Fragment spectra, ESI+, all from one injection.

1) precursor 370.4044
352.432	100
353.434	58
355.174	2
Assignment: The ion is C24H52NO+. A better scan would help confirm this. RT = 64.5 min

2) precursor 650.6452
95.085	2
97.101	2
109.101	2
266.285	20 "C18H36N+"
284.296	40 "C18H38NO+"
300.290	2
302.306	8 "C18H40NO2+"
366.374	3
614.624	8 "C42H80NO+"
632.635	100 "C42H82NO2+"
650.645	6 "C42H84NO3+ (precursor)"
Assignment: Tentatively the lipid Cer 42:1;O2 (C42H83NO3, [M+H]+). Confidence 0.67. RT = 64.6 min

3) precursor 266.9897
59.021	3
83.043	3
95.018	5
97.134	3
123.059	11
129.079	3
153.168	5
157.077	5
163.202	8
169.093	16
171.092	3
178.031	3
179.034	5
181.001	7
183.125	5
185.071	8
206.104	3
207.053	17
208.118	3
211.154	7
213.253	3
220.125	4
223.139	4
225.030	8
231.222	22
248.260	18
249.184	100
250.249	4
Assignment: Likely inorganic or metal-containing ion. A better scan would help confirm this. Confidence 0.78. RT = 64.6 min

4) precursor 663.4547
439.203	15 "C26H32O4P+"
495.266	100 "C30H40O4P+"
551.330	77 "C34H48O4P+"
607.392	20 "C38H56O4P+"
663.456	2 "C42H64O4P+ (precursor)"
Assignment: [M+H]+ of C42H63O4P, probably Tris(2,4-di-tert-butylphenyl)phosphate, CC(C)(C)c1ccc(OP(=O)(Oc2ccc(C(C)(C)C)cc2C(C)(C)C)Oc2ccc(C(C)(C)C)cc2C(C)(C)C)c(C(C)(C)C)c1. Class: Organic phosphoric acids and derivatives. Confidence 0.80. RT = 64.6 min.
Chance of each structure for C42H63O4P [M+H]+: Tris(2,4-di-tert-butylphenyl)phosphate, CC(C)(C)c1ccc(OP(=O)(Oc2ccc(C(C)(C)C)cc2C(C)(C)C)Oc2ccc(C(C)(C)C)cc2C(C)(C)C)c(C(C)(C)C)c1 80%; tris(3,5-ditert-butylphenyl) phosphate, CC(C)(C)c1cc(OP(=O)(Oc2cc(C(C)(C)C)cc(C(C)(C)C)c2)Oc2cc(C(C)(C)C)cc(C(C)(C)C)c2)cc(C(C)(C)C)c1 4%; none of these 16%

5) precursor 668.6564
95.085	3
97.101	2
109.101	3
252.269	5 "C17H34N+"
264.269	49 "C18H34N+"
265.253	16 "C18H33O+"
270.279	2
282.280	71 "C18H36NO+"
283.264	6 "C18H35O2+"
300.290	68 "C18H38NO2+"
311.295	5 "C20H39O2+"
318.301	27 "C18H40NO3+"
368.389	21 "C24H50NO+"
614.624	2
632.635	24 "C42H82NO2+"
650.646	100 "C42H84NO3+"
Assignment: Probably Cer 42:0;O3, C42H85NO4, as [M+H]+. Confidence 0.72. RT = 64.7 min

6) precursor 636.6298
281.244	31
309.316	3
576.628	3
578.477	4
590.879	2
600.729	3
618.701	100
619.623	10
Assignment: The ion is C41H82NO3+. Some main peaks are unassigned, so the spectrum may be mixed. RT = 64.9 min

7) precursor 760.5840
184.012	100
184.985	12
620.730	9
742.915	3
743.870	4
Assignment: The ion is C42H83NO8P+. A better scan would help confirm this. RT = 64.9 min

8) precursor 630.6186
250.254	8 "C17H32N+"
262.254	100 "C18H32N+"
264.269	12 "C18H34N+"
280.264	21 "C18H34NO+"
282.280	2
368.390	4 "C24H50NO+"
612.610	8 "C42H78NO+"
630.621	5 "C42H80NO2+ (precursor)"
Assignment: Tentatively the lipid Cer 42:2;O2 (C42H81NO3, [M+H-H2O]+). Confidence 0.65. RT = 64.9 min

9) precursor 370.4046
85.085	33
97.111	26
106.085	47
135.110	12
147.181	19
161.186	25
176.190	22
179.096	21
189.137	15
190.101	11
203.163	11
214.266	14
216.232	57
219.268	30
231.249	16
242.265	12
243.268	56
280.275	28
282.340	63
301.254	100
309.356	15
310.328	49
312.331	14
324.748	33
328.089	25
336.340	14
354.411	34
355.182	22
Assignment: Ion formula probably C24H52NO+. Some main peaks are unassigned, so the spectrum may be mixed. RT = 65.0 min

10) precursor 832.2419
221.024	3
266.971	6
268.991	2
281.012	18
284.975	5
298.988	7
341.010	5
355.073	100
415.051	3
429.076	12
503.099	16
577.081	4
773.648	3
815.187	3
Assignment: Likely siloxane background ion. A better scan would help confirm this. Confidence 0.93. RT = 65.1 min

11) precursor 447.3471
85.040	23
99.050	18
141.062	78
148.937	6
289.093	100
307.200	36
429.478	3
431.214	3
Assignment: Ion formula probably C28H47O4+. A better scan would help confirm this. Some main peaks are unassigned, so the spectrum may be mixed. RT = 65.1 min

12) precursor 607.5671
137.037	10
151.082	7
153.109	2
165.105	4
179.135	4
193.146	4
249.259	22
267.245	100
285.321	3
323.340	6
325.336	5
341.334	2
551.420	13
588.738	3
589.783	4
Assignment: The ion is C39H75O4+. A better scan would help confirm this. RT = 65.2 min

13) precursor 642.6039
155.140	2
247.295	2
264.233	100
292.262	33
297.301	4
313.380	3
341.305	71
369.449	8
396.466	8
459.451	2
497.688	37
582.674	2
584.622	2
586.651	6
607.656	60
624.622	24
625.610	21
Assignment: The ion is C39H80NO5+. RT = 65.2 min

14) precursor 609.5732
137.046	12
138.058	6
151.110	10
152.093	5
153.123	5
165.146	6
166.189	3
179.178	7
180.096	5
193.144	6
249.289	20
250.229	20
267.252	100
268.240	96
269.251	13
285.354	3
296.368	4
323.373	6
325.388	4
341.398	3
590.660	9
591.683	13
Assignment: Ion formula probably C39H75O4+. The selected precursor is its M+2 isotope peak. RT = 65.4 min

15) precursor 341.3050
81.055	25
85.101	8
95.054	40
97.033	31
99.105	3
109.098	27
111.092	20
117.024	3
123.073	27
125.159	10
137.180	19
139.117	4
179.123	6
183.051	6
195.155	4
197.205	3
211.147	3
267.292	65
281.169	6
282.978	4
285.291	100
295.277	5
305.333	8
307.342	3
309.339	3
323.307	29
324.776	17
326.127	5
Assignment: The ion is C21H41O3+. A better scan would help confirm this. Some main peaks are unassigned, so the spectrum may be mixed. RT = 65.4 min

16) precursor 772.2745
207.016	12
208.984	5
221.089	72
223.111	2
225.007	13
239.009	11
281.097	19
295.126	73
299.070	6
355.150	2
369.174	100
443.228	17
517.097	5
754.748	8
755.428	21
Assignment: Likely siloxane background ion. A better scan would help confirm this. Confidence 0.93. RT = 65.4 min

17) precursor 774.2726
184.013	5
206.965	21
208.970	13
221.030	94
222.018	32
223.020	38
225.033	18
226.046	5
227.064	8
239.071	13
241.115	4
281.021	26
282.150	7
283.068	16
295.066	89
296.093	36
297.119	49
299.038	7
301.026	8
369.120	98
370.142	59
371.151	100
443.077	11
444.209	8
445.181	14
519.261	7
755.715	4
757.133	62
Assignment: Likely siloxane background ion. A better scan would help confirm this. Confidence 0.93. RT = 65.4 min

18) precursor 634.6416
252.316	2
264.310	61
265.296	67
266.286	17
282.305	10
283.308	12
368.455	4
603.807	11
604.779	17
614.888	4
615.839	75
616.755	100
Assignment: Likely inorganic or metal-containing ion. Confidence 0.80. RT = 65.7 min

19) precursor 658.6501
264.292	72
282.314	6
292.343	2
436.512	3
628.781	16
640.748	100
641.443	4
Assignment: The ion is C44H84NO2+. A better scan would help confirm this. Some main peaks are unassigned, so the spectrum may be mixed. RT = 65.7 min

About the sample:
Source: Homo sapiens
Acquired on: LTQ Orbitrap Velos
Material: primary lung fibroblasts
Time: 12 h
Treatment: icMERS-CoV infection
Method: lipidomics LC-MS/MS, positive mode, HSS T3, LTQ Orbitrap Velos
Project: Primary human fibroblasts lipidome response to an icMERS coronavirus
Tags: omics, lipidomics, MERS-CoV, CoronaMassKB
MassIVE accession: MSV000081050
